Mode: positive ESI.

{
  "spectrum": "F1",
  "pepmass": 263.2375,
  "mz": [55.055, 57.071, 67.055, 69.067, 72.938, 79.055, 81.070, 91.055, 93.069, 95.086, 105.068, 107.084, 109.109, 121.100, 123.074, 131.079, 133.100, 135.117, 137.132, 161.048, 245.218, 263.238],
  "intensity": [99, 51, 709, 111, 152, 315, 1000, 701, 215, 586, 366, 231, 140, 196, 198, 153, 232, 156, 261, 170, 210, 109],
  "label": ["C4H7+", "C4H9+", "C5H7+", "", "", "C6H7+", "C6H9+", "C7H7+", "", "C7H11+", "", "C8H11+", "", "C9H13+", "", "", "", "C10H15+", "C10H17+", "", "", "C18H31O+ (precursor)"]
}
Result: C18H31O+; most likely C18H30O as [M+H]+. No structure assigned. Retention time: 6.7 min.

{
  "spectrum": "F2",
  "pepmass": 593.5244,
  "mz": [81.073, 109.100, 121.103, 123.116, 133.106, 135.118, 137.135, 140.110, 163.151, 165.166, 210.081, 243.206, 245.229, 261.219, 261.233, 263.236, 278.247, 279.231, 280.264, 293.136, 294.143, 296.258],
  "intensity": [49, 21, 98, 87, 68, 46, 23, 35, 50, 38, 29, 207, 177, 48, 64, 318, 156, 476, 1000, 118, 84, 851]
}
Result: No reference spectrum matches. Formula candidates: C36H69N2O4+, score 0.32. Low-mass fragments fit 121.103 C9H13+. Retention time: 6.7 min.

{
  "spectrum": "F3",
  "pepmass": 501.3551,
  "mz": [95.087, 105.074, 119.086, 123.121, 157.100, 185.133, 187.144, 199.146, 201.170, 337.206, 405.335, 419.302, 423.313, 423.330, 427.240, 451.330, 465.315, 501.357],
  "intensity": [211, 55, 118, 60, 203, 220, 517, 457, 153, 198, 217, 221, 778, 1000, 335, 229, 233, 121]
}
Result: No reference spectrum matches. No formula scored well. Low-mass fragments fit 119.086 C9H11+, 95.087 C7H11+. Retention time: 6.6 min.

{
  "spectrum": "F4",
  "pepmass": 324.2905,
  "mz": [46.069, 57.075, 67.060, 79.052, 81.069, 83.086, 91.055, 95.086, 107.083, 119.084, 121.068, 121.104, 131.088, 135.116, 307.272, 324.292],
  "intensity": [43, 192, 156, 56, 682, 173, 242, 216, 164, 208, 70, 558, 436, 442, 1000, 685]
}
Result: Composition C20H38NO2+; not identified further. Retention time: 6.6 min.

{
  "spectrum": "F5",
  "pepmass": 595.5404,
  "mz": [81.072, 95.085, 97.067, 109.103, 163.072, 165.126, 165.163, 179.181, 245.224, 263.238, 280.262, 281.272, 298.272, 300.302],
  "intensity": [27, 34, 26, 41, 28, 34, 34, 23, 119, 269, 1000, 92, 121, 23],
  "label": ["", "", "", "C8H13+", "", "", "", "", "C13H29N2O2+", "C18H31O+", "C18H34NO+", "", "", ""]
}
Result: Tentative composition C36H71N2O4+. Retention time: 6.7 min.

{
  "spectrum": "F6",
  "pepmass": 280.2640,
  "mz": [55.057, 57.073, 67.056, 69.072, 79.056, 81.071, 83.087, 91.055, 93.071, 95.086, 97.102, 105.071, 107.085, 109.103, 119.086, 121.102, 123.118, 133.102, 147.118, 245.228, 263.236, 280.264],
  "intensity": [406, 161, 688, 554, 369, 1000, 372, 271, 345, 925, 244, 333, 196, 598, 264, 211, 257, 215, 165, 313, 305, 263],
  "label": ["", "", "", "", "C6H7+", "C6H9+", "C6H11+", "C7H7+", "C7H9+", "C7H11+", "C7H13+", "C8H9+", "C8H11+", "C8H13+", "C9H11+", "C9H13+", "C9H15+", "C10H13+", "C11H15+", "C18H29+", "C18H31O+", "C18H34NO+ (precursor)"]
}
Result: Composition C18H34NO+; not identified further. Retention time: 6.6 min.

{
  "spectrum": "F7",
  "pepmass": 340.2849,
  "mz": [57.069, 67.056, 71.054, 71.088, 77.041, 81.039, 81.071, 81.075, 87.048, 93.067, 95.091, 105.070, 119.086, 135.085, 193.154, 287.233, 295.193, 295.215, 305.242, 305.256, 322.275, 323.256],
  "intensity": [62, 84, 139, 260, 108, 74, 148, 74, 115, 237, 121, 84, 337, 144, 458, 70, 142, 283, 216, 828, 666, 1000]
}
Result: Composition C20H38NO3+; not identified further. Some main peaks are unassigned, so the spectrum may be mixed. Retention time: 6.6 min.

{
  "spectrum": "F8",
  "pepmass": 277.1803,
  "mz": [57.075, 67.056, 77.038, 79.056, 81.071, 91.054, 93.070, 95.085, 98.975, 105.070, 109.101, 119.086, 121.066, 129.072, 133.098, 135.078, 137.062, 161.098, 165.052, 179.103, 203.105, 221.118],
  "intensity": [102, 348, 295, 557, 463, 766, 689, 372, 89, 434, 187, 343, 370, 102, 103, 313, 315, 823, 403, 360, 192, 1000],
  "label": ["", "C5H7+", "C6H5+", "C6H7+", "C6H9+", "C7H7+", "C7H9+", "C7H11+", "", "C8H9+", "C8H13+", "C9H11+", "C8H9O+", "C10H9+", "", "", "", "", "", "", "", "C13H17O3+"]
}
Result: C17H25O3+; most likely C17H24O3 as [M+H]+. No structure assigned. Retention time: 6.6 min.

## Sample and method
Source given for the study: unidentified soil organisms
Mass spectrometer: TripleTOF 5600
Material: soil
Method: positive mode, TripleTOF 5600
Title: Nitrogen deposition soil samples
Repository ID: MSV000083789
